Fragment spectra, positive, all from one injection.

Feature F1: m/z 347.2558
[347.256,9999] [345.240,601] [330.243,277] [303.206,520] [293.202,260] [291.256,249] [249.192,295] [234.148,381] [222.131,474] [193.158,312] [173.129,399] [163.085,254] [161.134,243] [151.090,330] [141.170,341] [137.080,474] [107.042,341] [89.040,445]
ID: Ion formula probably C20H36NaO3+. This ion alone may not settle the call. Elutes at 7.0 min.

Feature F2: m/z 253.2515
[253.252,9999] [precursor] [237.228,316] [236.242,348] [235.241,598] [C17H31+ (loss of H2O)] [235.196,322] [219.212,339] [C16H27+ (loss of CH6O)] [217.188,388] [149.130,276] [142.132,388] [141.127,2478] [C9H17O+ (loss of C8H16)] [137.129,433] [137.109,310] [123.119,516] [121.095,276] [111.120,635] [109.103,490] [C8H13+ (loss of C9H20O)] [95.087,305] [C7H11+ (loss of C10H22O)] [83.085,478] [C6H11+ (loss of C11H22O)]
ID: Ion formula probably C17H33O+. (p = 0.81). Elutes at 6.7 min.

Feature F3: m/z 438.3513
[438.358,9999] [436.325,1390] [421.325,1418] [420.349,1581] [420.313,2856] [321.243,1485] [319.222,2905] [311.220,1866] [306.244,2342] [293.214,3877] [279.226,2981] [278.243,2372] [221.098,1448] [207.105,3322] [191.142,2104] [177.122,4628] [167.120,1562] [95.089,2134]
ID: Neutral losses: NH3 to 421.325. No formula scored well. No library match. Elutes at 7.5 min.

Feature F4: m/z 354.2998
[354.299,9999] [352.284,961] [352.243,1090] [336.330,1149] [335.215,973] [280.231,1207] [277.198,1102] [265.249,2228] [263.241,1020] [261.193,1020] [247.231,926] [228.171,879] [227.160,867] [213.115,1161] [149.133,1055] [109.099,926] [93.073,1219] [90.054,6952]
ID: Ion formula probably C21H40NO3+. Elutes at 7.1 min.

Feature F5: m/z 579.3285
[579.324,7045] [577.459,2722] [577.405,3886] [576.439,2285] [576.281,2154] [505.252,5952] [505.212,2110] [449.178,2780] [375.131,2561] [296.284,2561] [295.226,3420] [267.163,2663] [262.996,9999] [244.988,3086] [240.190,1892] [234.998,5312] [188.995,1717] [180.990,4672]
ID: Ion formula probably C28H52O10P+. This scan alone may not settle the call. Elutes at 7.5 min.

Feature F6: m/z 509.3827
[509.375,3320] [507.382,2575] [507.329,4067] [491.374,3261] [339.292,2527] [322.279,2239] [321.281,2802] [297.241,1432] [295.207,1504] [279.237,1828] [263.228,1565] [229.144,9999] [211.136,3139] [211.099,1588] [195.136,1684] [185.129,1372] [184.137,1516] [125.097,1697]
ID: The ion is C30H53O6+. This scan alone may not settle the call. Some main peaks are unassigned, so the spectrum may be mixed. Elutes at 7.3 min.

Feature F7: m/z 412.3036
[412.305,7895] [precursor] [395.293,306] [394.297,953] [C23H40NO4+ (loss of H2O)] [393.301,764] [375.282,389] [277.217,395] [265.250,1566] [C18H33O+ (loss of C5H9NO4)] [247.245,401] [149.059,595] [C9H9O2+] [148.061,9999] [C5H10NO4+] [148.019,308] [132.066,558] [C5H10NO3+] [131.055,321] [130.050,6943] [C5H8NO3+] [123.120,421] [102.056,2171] [C4H8NO2+] [98.058,419] [84.044,425] [C4H6NO+]
ID: Tentatively the lipid FA 18:1 amide of glutamic acid (C23H41NO5, [M+H]+). (p = 0.52). Elutes at 6.7 min.

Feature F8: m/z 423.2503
[423.251,2138] [precursor] [421.349,1655] [421.299,873] [421.267,497] [368.189,650] [367.184,1595] [C16H32O7P+ (loss of C4H8)] [349.180,737] [C16H30O6P+ (loss of C4H10O)] [311.124,932] [C12H24O7P+ (loss of C8H16)] [294.120,469] [293.114,1443] [C12H22O6P+ (loss of C8H18O)] [239.150,2837] [237.051,3178] [C8H14O6P+ (loss of C12H26O)] [199.001,740] [180.991,9999] [C4H6O6P+] [177.111,1321] [C8H17O4+] [162.979,598] [C4H4O5P+] [133.088,817] [133.075,588]
ID: Tentatively dibutyl 2-dibutoxyphosphorylbutanedioate, CCCCOC(=O)CC(C(=O)OCCCC)P(=O)(OCCCC)OCCCC (C20H39O7P, [M+H]+). (p = 0.60). Elutes at 6.8 min.
Chance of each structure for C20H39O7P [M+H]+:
- dibutyl 2-dibutoxyphosphorylbutanedioate, CCCCOC(=O)CC(C(=O)OCCCC)P(=O)(OCCCC)OCCCC (0.60)
- (1,4-dioctoxy-1,4-dioxobutan-2-yl)phosphonic acid, CCCCCCCCOC(=O)CC(C(=O)OCCCCCCCC)P(=O)(O)O (0.09)
- 2-dioctoxyphosphorylbutanedioic acid, CCCCCCCCOP(=O)(OCCCCCCCC)C(CC(=O)O)C(=O)O (0.04)
- other (0.27)

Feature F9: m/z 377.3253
[377.322,5170] [precursor] [375.269,802] [307.228,713] [279.231,731] [C18H31O2+ (loss of C3H14O3)] [236.118,564] [196.121,1048] [195.123,9999] [C8H19O5+ (loss of C13H26)] [184.217,555] [183.212,978] [C13H27+ (loss of C8H18O5)] [177.102,731] [143.136,581] [141.138,608] [133.087,1224] [133.064,1180] [130.047,696] [114.099,687] [90.064,608] [89.063,537]
ID: Likely formula C21H44O5 ([M+H]+, ion C21H45O5+). This scan alone may not settle the call. (p = 0.85). Elutes at 6.9 min.
Chance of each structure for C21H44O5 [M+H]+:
- 2-[2-[2-(2-tridecoxyethoxy)ethoxy]ethoxy]ethanol, CCCCCCCCCCCCCOCCOCCOCCOCCO (0.31)
- 2-[2-[2-(2-tridecan-6-yloxyethoxy)ethoxy]ethoxy]ethanol, CCCCCCCC(CCCCC)OCCOCCOCCOCCO (0.04)
- 1-[2-[2-[2-(2-hexoxyethoxy)ethoxy]ethoxy]ethoxy]heptane, CCCCCCCOCCOCCOCCOCCOCCCCCC (0.03)
- 2-[2-[2-(2-tridecan-7-yloxyethoxy)ethoxy]ethoxy]ethanol, CCCCCCC(CCCCCC)OCCOCCOCCOCCO (0.03)
- 1-[2-[2-[2-(2-pentoxyethoxy)ethoxy]ethoxy]ethoxy]octane, CCCCCCCCOCCOCCOCCOCCOCCCCC (0.03)
- other (0.56)

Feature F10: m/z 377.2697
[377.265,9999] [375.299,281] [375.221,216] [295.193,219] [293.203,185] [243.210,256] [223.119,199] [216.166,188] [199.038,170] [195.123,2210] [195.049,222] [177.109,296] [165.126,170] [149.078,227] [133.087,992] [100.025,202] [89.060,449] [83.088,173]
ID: Ion formula probably C23H37O4+. This spectrum alone may not be enough to confirm it. Elutes at 6.8 min.

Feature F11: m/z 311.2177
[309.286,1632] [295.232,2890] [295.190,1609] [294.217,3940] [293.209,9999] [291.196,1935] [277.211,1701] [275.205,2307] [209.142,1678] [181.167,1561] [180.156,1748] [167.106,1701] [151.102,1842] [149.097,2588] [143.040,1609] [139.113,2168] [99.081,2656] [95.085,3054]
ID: Ion formula probably C18H31O4+. This scan alone may not settle the call. Elutes at 7.1 min.

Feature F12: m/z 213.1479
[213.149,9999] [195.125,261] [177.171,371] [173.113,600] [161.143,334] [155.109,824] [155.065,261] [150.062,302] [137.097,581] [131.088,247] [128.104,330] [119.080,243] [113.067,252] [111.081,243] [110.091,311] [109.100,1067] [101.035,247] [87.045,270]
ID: Ion formula probably C12H21O3+. This scan alone may not settle the call. Elutes at 6.6 min.

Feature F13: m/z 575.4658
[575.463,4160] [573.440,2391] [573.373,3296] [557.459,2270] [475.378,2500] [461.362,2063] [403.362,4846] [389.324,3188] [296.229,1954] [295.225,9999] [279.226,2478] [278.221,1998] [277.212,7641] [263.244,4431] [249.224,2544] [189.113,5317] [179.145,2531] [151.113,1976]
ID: Ion formula probably C36H63O5+. This scan alone may not settle the call. Elutes at 7.3 min.

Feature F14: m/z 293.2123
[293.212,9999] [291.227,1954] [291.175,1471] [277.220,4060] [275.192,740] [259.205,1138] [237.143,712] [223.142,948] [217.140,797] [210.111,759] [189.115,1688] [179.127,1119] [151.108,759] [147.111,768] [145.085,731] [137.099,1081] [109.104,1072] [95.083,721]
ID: Ion formula probably C18H29O3+. This scan alone may not settle the call. Elutes at 6.9 min.

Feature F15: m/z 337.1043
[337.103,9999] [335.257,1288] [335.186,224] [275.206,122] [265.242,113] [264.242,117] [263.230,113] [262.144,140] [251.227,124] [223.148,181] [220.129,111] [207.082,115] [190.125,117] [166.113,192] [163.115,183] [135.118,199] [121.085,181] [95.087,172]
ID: The ion is C18H18NaO5+. This ion alone may not settle the call. Elutes at 7.4 min.

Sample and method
Organism or sample type: Homo sapiens
Acquired on: maXis
Study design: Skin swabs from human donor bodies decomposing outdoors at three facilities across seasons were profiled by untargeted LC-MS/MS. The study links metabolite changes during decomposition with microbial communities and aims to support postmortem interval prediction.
Sample metadata: method: reverse phase C18, positive ESI, maXis II; extract: 80% methanol; treatment: decomposition of donor body outdoors; clinical group: deceased; material: skin swab
Data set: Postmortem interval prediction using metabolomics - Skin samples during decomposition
